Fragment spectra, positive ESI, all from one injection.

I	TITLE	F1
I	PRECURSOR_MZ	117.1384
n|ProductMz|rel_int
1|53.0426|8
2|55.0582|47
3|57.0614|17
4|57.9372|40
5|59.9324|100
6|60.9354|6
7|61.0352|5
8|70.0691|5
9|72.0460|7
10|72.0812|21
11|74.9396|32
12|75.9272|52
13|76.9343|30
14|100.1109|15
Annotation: Likely formula C6H16N2 ([M+H]+, ion C6H17N2+). Much of the strong signal is not assigned to this ion. RT = 2404 s

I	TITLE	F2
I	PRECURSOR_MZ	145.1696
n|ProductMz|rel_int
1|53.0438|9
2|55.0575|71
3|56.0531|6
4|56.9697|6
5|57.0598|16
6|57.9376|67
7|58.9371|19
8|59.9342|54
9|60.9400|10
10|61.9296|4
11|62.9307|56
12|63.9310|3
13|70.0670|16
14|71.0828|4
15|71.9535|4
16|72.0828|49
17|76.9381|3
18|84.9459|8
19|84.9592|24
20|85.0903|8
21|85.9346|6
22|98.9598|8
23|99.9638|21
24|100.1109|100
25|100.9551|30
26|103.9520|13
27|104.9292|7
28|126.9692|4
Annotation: Likely formula C8H20N2 ([M+H]+, ion C8H21N2+). Much of the strong signal is not assigned to this ion. RT = 2404 s

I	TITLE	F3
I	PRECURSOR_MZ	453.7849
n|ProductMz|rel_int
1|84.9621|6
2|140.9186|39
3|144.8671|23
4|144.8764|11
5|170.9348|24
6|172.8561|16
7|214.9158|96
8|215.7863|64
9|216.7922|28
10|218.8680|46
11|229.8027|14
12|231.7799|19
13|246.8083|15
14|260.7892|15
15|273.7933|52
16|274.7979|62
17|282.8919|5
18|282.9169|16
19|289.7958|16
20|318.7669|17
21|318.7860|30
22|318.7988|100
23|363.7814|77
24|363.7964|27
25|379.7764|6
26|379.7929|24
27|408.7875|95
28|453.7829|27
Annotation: Reads as inorganic or metal-containing ion. A better scan would help confirm this. (p = 0.68). RT = 2404 s

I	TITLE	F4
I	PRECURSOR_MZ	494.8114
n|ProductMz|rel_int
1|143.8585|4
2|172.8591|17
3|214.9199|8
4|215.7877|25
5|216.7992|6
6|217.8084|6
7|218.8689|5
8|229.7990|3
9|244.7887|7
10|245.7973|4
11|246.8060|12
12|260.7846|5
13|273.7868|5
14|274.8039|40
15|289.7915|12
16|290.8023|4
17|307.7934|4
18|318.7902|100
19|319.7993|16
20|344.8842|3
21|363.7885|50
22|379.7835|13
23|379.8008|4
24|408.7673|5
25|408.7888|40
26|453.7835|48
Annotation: Reads as inorganic or metal-containing ion. (p = 0.80). RT = 2404 s

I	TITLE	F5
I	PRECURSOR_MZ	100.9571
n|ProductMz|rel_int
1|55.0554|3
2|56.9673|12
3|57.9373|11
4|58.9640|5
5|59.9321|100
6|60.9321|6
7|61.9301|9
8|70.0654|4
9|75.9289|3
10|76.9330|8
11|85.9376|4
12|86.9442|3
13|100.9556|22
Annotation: Reads as inorganic or metal-containing ion. (p = 0.80). RT = 2404 s

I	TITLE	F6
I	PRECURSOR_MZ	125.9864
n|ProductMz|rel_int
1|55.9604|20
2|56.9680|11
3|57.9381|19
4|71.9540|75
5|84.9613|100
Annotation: Reads as inorganic or metal-containing ion. (p = 0.80). RT = 2405 s

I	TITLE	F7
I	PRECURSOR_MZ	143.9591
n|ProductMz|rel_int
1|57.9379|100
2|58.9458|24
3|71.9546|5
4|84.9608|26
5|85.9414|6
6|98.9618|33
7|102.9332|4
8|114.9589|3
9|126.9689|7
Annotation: Reads as inorganic or metal-containing ion. (p = 0.80). RT = 2405 s

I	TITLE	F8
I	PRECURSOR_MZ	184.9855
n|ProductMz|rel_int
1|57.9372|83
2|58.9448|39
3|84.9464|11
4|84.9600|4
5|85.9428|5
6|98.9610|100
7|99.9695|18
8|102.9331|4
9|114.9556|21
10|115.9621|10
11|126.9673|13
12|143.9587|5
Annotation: Reads as inorganic or metal-containing ion. (p = 0.80). RT = 2405 s

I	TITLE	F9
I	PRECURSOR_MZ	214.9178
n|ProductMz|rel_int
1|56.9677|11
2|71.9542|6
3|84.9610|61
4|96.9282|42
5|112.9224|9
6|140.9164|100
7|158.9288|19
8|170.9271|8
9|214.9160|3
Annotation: Reads as inorganic or metal-containing ion. (p = 0.80). RT = 2405 s

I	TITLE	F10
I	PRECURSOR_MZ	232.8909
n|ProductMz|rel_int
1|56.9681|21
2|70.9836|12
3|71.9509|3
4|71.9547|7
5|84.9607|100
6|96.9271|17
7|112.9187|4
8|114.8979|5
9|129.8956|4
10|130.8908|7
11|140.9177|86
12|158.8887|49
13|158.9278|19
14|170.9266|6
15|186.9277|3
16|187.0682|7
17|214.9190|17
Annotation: Reads as inorganic or metal-containing ion. (p = 0.80). RT = 2406 s

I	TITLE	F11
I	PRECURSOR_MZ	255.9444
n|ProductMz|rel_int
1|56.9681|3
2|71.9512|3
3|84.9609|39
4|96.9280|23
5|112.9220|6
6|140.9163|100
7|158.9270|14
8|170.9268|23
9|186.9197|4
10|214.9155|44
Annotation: Reads as inorganic or metal-containing ion. (p = 0.80). RT = 2406 s

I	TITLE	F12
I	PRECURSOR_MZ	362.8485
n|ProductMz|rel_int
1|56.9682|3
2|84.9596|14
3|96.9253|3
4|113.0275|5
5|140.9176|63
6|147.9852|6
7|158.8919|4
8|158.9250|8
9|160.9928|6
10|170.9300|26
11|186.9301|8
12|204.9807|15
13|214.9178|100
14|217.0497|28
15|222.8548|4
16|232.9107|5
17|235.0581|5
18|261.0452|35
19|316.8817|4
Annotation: Reads as inorganic or metal-containing ion. (p = 0.80). RT = 2406 s

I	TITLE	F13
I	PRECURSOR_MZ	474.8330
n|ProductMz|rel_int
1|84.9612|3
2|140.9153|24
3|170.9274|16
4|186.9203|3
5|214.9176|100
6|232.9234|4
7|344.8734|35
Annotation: Reads as inorganic or metal-containing ion. (p = 0.80). RT = 2406 s

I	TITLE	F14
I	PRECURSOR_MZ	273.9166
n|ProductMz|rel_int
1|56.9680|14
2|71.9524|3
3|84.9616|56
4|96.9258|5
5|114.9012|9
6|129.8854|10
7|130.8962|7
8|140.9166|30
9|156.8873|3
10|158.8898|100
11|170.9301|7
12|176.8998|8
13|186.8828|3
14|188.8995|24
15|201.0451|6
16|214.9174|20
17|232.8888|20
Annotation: Reads as inorganic or metal-containing ion. (p = 0.80). RT = 2407 s

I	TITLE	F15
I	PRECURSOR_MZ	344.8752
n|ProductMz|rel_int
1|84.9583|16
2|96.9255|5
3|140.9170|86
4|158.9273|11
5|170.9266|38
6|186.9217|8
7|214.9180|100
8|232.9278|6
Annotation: Reads as inorganic or metal-containing ion. (p = 0.80). RT = 2407 s

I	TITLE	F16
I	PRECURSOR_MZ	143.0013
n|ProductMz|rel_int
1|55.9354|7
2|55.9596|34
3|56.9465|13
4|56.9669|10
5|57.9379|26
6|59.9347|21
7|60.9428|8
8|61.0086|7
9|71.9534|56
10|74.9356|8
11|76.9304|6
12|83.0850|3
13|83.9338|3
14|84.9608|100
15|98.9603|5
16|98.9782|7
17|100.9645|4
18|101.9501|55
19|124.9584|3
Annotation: Reads as inorganic or metal-containing ion. (p = 0.80). RT = 2408 s

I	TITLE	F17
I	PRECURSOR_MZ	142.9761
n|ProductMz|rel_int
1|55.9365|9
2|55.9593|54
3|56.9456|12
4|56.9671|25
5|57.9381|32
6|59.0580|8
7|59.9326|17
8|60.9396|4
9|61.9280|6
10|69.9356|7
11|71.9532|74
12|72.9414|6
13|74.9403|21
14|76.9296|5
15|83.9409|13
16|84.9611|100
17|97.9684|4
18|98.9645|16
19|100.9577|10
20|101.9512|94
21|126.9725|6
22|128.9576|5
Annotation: Reads as inorganic or metal-containing ion. (p = 0.80). RT = 2408 s

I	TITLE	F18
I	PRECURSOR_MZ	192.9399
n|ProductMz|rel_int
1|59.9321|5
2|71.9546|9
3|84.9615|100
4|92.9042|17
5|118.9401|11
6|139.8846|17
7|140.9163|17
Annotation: Reads as inorganic or metal-containing ion. (p = 0.80). RT = 2409 s

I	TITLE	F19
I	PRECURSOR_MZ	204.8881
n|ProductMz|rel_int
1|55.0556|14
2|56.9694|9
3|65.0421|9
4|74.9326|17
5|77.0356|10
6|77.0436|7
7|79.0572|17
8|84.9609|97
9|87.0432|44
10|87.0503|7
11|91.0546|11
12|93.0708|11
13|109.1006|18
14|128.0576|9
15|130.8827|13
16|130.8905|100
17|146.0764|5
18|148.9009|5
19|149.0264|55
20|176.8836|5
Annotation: Reads as inorganic or metal-containing ion. (p = 0.80). RT = 2410 s

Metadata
Source given for the study: vinegar
Mass spectrometer: Agilent 5977B,  TripleTOF5600
Sample metadata: material: commercial vinegar
Project: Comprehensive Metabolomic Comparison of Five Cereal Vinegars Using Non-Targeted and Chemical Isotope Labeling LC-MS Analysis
